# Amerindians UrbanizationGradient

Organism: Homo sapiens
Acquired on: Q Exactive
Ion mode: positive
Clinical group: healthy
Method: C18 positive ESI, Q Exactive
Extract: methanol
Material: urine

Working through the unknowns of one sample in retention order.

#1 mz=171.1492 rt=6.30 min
55.0548 ... 7% (C4H7+)
69.0703 ... 3% (C5H9+)
72.0448 ... 46% (C3H6NO+)
83.0857 ... 15% (C6H11+)
84.0446 ... 5% (C4H6NO+)
89.0711 ... 71% (C3H9N2O+)
95.0130 ... 7%
96.0163 ... 4%
97.0648 ... 3% (C6H9O+)
97.1012 ... 4% (C7H13+)
100.0759 ... 14% (C5H10NO+)
100.1121 ... 2%
124.0391 ... 2%
126.0919 ... 2%
128.1434 ... 2%
130.0500 ... 7%
154.1339 ... 2%
171.1494 ... 100%
ID: [M+H]+ of C9H18N2O; a weak lead is 3-Cyclohexyl-1,1-dimethylurea, CN(C)C(=O)NC1CCCCC1 or something close to it.
Candidates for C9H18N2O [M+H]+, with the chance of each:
0.45 3-Cyclohexyl-1,1-dimethylurea, CN(C)C(=O)NC1CCCCC1
0.55 not listed

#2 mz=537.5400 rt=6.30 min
281.2951 ... 32% (C18H37N2+)
282.2789 ... 100% (C18H36NO+)
283.2823 ... 6%
299.3059 ... 21% (C18H39N2O+)
537.5368 ... 6% (C34H69N2O2+ precursor)
ID: [M+H]+ of C34H68N2O2; probably N-[2-(hexadecanoylamino)ethyl]hexadecanamide, CCCCCCCCCCCCCCCC(=O)NCCNC(=O)CCCCCCCCCCCCCCC or a near isomer. Class: Fatty Acyls.
Candidates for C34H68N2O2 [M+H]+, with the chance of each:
0.73 N-[2-(hexadecanoylamino)ethyl]hexadecanamide, CCCCCCCCCCCCCCCC(=O)NCCNC(=O)CCCCCCCCCCCCCCC
0.04 2-hexyl-N-[2-(2-hexyldecanoylamino)ethyl]decanamide, CCCCCCCCC(CCCCCC)C(=O)NCCNC(=O)C(CCCCCC)CCCCCCCC
0.23 not listed

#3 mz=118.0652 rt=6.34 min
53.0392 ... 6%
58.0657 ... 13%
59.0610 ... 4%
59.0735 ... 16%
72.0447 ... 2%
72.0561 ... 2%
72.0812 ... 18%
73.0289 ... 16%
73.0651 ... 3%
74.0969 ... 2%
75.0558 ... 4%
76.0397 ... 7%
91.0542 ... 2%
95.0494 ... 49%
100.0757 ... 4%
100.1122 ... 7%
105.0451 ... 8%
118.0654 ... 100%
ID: The ion is C8H8N+.

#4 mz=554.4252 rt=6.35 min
57.0342 ... 38% (C3H5O+)
57.0705 ... 41% (C4H9+)
59.0497 ... 34% (C3H7O+)
71.0859 ... 44% (C5H11+)
73.0287 ... 93% (C3H5O2+)
85.1014 ... 20% (C6H13+)
89.0599 ... 100% (C4H9O2+)
91.0574 ... 13%
133.0861 ... 61% (C6H13O3+)
177.1122 ... 11% (C8H17O4+)
223.0627 ... 8%
224.0283 ... 9%
282.2780 ... 9% (C18H36NO+)
285.0089 ... 11%
327.2016 ... 11% (C14H31O8+)
355.0692 ... 9%
431.6814 ... 7%
554.4237 ... 12% (C28H60NO9+ precursor)
ID: Ion C28H60NO9+, likely [M+NH4]+ of C28H56O9; structure open. This scan alone may not settle the call.
Candidates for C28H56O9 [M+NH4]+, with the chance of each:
0.23 CCCCCCCCCCCCCC(=O)OCCOCCOCCOCCOCCOCCOCCO
0.77 not listed

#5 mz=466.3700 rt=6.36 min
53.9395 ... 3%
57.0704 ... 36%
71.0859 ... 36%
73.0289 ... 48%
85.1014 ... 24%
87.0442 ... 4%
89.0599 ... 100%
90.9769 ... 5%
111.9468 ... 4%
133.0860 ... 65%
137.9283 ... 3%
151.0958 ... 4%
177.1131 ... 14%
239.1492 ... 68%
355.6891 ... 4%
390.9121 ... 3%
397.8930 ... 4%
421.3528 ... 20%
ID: Fragments with one fitting formula: 89.0599 C4H9O2+, 85.1014 C6H13+, 73.0289 C3H5O2+, 71.0859 C5H11+, 57.0704 C4H9+. Possible markers: 89.0599 (polyethylene glycol unit).

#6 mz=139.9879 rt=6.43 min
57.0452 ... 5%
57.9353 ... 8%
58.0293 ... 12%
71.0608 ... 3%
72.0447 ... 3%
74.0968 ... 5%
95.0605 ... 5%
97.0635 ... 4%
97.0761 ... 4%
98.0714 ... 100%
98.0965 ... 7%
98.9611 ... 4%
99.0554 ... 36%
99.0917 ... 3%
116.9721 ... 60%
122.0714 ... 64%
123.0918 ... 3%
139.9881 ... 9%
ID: Unassigned.

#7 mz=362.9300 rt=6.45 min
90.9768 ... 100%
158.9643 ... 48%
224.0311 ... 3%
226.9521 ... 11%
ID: Reads as salt cluster ion (C2H9O10SNa6+).

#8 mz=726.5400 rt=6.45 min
57.0341 ... 23% (C3H5O+)
57.0704 ... 8% (C4H9+)
59.0497 ... 100% (C3H7O+)
67.0547 ... 8% (C5H7+)
71.0859 ... 7% (C5H11+)
81.0701 ... 7% (C6H9+)
86.0965 ... 21% (C5H12N+)
87.0444 ... 43% (C4H7O2+)
95.0856 ... 9% (C7H11+)
99.0805 ... 7% (C6H11O+)
117.0909 ... 26% (C6H13O2+)
146.9815 ... 8%
337.2720 ... 30%
363.2889 ... 22% (C23H39O3+)
542.4929 ... 19% (C36H64NO2+)
543.4969 ... 16%
666.4803 ... 16%
685.4376 ... 7%
ID: Ion formula probably C41H77NO7P+. This scan alone may not settle the call.
